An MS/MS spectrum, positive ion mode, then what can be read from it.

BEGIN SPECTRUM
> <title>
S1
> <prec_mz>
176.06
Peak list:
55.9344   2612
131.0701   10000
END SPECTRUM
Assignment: Reads as inorganic or metal-containing ion. This scan alone may not settle the call. RT 5.6 min.

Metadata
Source: Mus musculus
Acquired on: ABI Sciex 5600 TripleTOF
Study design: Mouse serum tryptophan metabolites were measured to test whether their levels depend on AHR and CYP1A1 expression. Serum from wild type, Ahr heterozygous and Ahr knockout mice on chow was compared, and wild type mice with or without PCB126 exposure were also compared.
Genotype: Ahr knockout (Ahr-/-)
Material: serum
Treatment: none (chow diet)
Sample: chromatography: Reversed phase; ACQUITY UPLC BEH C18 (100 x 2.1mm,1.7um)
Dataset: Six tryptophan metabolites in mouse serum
